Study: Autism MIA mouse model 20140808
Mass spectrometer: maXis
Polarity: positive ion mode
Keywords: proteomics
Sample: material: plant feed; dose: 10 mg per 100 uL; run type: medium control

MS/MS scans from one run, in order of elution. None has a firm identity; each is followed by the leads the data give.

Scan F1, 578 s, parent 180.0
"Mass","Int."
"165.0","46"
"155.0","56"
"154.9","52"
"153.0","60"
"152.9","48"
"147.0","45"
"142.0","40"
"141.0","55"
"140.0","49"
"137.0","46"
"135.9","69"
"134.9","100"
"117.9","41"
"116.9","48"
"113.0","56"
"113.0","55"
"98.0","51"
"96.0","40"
Likely inorganic or metal-containing ion.

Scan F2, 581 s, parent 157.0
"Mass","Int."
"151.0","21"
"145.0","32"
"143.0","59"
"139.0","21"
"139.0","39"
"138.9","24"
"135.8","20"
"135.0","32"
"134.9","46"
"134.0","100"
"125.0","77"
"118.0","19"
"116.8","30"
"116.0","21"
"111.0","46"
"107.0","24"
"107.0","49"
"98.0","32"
Likely inorganic or metal-containing ion.

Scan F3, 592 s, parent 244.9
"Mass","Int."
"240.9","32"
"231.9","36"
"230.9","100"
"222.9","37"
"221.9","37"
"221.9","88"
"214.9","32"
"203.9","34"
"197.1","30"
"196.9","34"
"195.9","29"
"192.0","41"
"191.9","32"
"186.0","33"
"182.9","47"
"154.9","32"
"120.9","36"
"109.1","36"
Likely inorganic or metal-containing ion.

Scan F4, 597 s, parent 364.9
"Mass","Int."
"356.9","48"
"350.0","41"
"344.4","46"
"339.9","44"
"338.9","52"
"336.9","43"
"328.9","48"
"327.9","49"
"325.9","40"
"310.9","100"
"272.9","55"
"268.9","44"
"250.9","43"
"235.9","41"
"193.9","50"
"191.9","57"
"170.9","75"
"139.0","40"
Likely inorganic or metal-containing ion.

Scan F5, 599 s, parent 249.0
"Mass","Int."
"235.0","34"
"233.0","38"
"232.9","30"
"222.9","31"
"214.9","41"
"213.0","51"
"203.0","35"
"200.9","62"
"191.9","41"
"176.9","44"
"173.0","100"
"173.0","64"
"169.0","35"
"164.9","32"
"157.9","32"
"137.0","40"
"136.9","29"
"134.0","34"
Likely inorganic or metal-containing ion.

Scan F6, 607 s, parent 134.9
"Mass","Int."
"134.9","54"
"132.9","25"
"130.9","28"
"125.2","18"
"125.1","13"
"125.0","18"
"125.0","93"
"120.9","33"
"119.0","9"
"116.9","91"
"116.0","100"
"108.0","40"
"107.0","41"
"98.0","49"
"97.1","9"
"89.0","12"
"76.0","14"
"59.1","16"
Likely inorganic or metal-containing ion.

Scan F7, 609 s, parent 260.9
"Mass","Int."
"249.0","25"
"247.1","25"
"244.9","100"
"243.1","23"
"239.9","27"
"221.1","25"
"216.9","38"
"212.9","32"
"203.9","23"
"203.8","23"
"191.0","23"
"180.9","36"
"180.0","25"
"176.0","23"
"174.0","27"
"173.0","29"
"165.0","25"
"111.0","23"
Likely inorganic or metal-containing ion.

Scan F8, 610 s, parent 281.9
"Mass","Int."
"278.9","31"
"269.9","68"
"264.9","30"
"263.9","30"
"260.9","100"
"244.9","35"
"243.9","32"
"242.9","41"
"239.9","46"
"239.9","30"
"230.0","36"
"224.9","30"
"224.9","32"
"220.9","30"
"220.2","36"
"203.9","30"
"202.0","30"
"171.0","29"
Likely inorganic or metal-containing ion.

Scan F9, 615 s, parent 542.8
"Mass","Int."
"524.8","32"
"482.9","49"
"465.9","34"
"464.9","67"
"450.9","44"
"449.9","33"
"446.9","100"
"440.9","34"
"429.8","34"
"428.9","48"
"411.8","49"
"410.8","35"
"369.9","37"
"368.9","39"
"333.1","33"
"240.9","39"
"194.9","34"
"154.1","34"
Likely inorganic or metal-containing ion.

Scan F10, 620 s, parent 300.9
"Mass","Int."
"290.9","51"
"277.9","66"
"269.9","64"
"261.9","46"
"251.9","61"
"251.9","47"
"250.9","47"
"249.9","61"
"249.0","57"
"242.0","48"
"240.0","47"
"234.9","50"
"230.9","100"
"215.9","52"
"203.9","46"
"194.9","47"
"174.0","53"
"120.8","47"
Likely inorganic or metal-containing ion.

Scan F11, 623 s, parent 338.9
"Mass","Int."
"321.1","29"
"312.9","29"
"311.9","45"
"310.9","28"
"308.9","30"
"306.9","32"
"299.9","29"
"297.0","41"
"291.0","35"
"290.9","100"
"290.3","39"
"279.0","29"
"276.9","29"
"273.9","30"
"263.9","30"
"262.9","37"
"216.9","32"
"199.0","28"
Likely inorganic or metal-containing ion.

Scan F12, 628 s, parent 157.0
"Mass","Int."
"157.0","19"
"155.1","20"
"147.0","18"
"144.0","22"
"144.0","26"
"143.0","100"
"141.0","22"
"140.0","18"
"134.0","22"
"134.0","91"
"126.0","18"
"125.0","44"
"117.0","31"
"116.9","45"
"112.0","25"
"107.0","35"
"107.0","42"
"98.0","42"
Likely inorganic or metal-containing ion.

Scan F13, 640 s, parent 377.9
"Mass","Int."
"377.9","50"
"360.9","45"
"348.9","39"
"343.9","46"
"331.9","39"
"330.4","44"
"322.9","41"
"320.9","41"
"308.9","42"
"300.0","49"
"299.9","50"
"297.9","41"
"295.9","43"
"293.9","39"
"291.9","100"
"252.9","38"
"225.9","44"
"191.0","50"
Likely inorganic or metal-containing ion.

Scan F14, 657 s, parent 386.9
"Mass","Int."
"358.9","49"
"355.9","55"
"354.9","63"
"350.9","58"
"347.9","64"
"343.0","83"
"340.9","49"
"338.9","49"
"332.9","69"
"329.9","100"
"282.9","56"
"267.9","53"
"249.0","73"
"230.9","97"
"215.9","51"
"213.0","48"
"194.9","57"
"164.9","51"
Likely inorganic or metal-containing ion.

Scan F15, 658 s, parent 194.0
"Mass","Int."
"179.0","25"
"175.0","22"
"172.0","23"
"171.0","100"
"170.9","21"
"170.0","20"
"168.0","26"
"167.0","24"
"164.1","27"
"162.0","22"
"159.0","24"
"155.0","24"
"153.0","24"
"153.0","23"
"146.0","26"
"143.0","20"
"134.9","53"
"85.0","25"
Likely inorganic or metal-containing ion.

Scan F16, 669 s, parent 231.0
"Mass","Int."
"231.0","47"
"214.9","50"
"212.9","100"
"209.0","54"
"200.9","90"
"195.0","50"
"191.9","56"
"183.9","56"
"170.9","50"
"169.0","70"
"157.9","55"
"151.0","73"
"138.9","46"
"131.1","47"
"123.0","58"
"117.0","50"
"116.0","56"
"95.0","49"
Likely inorganic or metal-containing ion.

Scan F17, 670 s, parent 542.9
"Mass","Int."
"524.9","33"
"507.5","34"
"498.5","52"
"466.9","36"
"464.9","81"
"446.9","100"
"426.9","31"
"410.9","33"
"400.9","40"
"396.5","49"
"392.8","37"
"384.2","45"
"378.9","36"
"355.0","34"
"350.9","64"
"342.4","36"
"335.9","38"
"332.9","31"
Likely inorganic or metal-containing ion.

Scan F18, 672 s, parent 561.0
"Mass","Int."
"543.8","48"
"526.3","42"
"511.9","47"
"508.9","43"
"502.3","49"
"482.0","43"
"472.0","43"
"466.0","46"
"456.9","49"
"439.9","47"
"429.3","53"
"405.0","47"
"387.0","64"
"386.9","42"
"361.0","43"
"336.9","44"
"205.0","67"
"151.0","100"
Likely inorganic or metal-containing ion.

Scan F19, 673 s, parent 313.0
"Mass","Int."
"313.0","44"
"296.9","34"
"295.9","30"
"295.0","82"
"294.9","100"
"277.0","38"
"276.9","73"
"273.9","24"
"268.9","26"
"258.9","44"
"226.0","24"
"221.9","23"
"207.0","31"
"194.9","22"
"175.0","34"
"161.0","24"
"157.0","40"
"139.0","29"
Likely inorganic or metal-containing ion.

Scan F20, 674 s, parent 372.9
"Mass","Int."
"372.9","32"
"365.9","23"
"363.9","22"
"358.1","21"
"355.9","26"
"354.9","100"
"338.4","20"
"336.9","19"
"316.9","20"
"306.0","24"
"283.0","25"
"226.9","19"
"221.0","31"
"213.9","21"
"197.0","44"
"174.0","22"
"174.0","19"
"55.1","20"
Likely inorganic or metal-containing ion.

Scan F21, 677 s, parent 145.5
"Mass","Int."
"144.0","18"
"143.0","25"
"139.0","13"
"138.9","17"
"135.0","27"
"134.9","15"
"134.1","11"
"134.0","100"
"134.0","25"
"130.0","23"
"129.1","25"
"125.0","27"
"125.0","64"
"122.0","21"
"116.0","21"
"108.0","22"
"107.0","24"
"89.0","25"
Likely inorganic or metal-containing ion.

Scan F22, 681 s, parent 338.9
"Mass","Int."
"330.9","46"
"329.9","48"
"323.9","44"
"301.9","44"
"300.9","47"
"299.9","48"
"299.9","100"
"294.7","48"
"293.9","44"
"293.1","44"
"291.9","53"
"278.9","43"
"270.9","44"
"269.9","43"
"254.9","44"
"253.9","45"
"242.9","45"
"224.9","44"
Likely inorganic or metal-containing ion.

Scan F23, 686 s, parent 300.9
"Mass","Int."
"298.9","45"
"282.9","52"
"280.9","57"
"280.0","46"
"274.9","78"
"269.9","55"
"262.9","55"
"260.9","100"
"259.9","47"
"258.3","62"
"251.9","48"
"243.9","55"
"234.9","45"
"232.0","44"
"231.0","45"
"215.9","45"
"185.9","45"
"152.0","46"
Likely inorganic or metal-containing ion.

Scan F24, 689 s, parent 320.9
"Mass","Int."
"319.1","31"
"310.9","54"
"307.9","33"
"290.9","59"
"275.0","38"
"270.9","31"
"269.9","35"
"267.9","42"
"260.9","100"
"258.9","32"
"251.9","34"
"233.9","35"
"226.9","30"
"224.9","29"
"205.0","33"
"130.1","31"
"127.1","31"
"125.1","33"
Likely inorganic or metal-containing ion.

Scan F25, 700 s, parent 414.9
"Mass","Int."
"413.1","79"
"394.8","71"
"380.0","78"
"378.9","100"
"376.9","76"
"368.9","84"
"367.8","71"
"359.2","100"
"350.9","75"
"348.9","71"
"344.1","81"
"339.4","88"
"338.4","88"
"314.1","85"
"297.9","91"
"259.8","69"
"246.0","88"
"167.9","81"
Likely inorganic or metal-containing ion.
